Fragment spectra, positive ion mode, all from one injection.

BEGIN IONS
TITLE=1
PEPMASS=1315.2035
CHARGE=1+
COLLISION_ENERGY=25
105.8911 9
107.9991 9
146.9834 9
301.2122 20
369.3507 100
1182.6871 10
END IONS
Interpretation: Likely the lipid CE 18:2 (C45H76O2, [2M+NH4]+). This ion alone may not settle the call. Estimated probability 0.86. It comes off at 1007 s.
Annotated peaks: 369.3507 C27H45+

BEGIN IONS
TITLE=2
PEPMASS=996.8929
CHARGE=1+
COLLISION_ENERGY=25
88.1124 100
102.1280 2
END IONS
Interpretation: Tentative composition C64H118NO6+. Estimated probability 0.82. It comes off at 1001 s.

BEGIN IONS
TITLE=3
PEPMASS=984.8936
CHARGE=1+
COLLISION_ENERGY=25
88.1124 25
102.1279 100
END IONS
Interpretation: Tentative composition C63H118NO6+. Estimated probability 0.86. It comes off at 1006 s.

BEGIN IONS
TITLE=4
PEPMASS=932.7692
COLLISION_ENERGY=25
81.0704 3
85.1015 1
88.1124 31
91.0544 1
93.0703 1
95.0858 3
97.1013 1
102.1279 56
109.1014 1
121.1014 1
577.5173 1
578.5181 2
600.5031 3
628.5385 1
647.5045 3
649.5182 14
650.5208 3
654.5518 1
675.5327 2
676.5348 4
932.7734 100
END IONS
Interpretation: Tentative composition C59H104NaO6+. What was isolated is the M+1 isotope of that ion. The spectrum may be mixed. It comes off at 1003 s.

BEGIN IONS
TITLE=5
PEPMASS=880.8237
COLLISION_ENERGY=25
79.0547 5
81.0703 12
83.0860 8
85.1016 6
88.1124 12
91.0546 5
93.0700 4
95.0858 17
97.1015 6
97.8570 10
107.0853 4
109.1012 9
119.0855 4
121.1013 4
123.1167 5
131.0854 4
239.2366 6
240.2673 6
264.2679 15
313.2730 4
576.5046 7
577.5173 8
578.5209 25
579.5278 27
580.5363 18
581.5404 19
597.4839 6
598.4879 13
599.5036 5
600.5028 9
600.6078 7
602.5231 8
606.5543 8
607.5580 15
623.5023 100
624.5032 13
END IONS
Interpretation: Tentative composition C55H108NO6+. What was isolated is the M+2 isotope of that ion. The spectrum may be mixed. It comes off at 1003 s.

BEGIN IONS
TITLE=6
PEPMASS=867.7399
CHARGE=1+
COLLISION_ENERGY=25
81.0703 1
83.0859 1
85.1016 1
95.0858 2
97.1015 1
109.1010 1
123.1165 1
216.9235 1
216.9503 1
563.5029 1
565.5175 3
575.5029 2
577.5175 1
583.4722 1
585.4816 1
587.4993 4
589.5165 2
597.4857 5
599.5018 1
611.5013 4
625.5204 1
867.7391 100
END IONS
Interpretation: Tentative composition C54H100NaO6+. It comes off at 1006 s.
Annotated peaks: 81.0703 C6H9+; 83.0859 C6H11+; 85.1016 C6H13+; 95.0858 C7H11+; 97.1015 C7H13+; 109.1010 C8H13+; 123.1165 C9H15+; 583.4722 C36H64NaO4+; 589.5165 C36H70NaO4+; 597.4857 C37H66NaO4+; 611.5013 C38H68NaO4+; 625.5204 C39H70NaO4+; 867.7391 C54H100NaO6+ (precursor)

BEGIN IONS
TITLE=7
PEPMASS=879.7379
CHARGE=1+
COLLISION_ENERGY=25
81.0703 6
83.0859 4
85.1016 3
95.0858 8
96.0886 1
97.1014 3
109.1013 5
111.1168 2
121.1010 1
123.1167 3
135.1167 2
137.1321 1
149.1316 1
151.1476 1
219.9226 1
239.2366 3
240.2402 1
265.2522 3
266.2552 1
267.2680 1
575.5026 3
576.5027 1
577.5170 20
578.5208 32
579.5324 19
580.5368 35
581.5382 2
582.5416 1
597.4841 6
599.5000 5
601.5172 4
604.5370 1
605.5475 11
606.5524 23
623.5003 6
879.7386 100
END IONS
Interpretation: Composition C55H100NaO6+; not identified further. Likely class: Glycerolipids. This scan alone may not settle the call. Estimated probability 0.95. The spectrum may be mixed. It comes off at 1006 s.
Annotated peaks: 81.0703 C6H9+; 83.0859 C6H11+; 85.1016 C6H13+; 95.0858 C7H11+; 97.1014 C7H13+; 109.1013 C8H13+; 111.1168 C8H15+; 121.1010 C9H13+; 123.1167 C9H15+; 135.1167 C10H15+; 239.2366 C16H31O+; 265.2522 C18H33O+; 577.5170 C35H70NaO4+; 579.5324 C35H72NaO4+; 597.4841 C37H66NaO4+; 599.5000 C37H68NaO4+; 601.5172 C37H70NaO4+; 605.5475 C37H74NaO4+; 623.5003 C39H68NaO4+; 879.7386 C55H100NaO6+ (precursor)

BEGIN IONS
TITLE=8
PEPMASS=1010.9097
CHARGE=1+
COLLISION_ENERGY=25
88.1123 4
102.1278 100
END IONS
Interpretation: Tentative composition C65H120NO6+. This scan alone may not settle the call. Estimated probability 0.70. It comes off at 1007 s.

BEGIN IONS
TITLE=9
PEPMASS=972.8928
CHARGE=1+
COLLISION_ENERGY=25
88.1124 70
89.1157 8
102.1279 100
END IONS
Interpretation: Tentative composition C62H118NO6+. This scan alone may not settle the call. Estimated probability 0.71. It comes off at 1008 s.

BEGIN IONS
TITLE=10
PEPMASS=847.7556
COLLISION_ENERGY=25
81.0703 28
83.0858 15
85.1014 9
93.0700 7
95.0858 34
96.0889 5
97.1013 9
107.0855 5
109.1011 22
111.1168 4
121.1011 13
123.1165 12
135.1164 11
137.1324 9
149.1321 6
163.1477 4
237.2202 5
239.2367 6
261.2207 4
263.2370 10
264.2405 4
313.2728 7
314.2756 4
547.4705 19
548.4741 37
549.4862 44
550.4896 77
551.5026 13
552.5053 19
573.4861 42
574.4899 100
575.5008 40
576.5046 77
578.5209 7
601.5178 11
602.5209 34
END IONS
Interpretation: Composition C53H100NO6+; not identified further. What was isolated is the M+1 isotope of that ion. It comes off at 1005 s.

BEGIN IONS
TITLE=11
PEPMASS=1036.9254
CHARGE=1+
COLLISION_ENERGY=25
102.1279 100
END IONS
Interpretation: Tentative composition C67H122NO6+. This scan alone may not settle the call. Estimated probability 0.80. It comes off at 1003 s.

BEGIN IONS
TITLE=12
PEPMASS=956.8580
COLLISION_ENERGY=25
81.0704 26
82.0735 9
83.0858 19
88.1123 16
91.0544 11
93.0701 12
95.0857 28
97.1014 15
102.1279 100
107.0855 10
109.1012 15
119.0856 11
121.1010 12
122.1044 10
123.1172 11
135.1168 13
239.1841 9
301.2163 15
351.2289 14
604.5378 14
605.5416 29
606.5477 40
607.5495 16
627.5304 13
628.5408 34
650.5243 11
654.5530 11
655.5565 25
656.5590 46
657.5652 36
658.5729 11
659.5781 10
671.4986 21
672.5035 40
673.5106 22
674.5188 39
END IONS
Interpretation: Tentative composition C61H112NO6+. What was isolated is the M+2 isotope of that ion. Estimated probability 0.67. It comes off at 1002 s.

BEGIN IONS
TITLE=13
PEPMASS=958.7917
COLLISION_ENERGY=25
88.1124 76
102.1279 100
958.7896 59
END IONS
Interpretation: Tentative composition C61H106NaO6+. What was isolated is the M+1 isotope of that ion. The spectrum may be mixed. It comes off at 1005 s.

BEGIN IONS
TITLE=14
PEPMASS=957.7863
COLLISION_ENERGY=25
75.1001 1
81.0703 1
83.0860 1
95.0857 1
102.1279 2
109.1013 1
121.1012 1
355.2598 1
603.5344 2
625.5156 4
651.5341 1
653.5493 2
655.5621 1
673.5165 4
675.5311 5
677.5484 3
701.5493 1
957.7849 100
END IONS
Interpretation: Ion C61H106NaO6+, likely [M+Na]+ of C61H106O6; structure open. Likely class: Glycerolipids. Estimated probability 0.88. It comes off at 1005 s.
Annotated peaks: 81.0703 C6H9+; 83.0860 C6H11+; 95.0857 C7H11+; 109.1013 C8H13+; 121.1012 C9H13+; 355.2598 C22H36NaO2+; 625.5156 C39H70NaO4+; 655.5621 C41H76NaO4+; 673.5165 C43H70NaO4+; 675.5311 C43H72NaO4+; 677.5484 C43H74NaO4+; 701.5493 C45H74NaO4+; 957.7849 C61H106NaO6+ (precursor)

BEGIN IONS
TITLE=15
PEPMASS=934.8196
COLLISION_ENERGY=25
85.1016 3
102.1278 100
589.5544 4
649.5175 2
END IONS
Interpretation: Tentative composition C61H108NO5+. Estimated probability 0.58. The spectrum may be mixed. It comes off at 1011 s.
Annotated peaks: 589.5544 C39H73O3+

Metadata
Species: Mus musculus
MS platform: Thermo Q Exactive Plus Orbitrap
Sample: time: 3 h NAC; method: positive mode, reversed phase C18; treatment: 24 h fasting then N-acetylcysteine; genotype: wild type; material: liver; chromatography: Reversed phase; ACQUITY UPLC CSH C18 (100 x 2.1mm,1.7um)
Project: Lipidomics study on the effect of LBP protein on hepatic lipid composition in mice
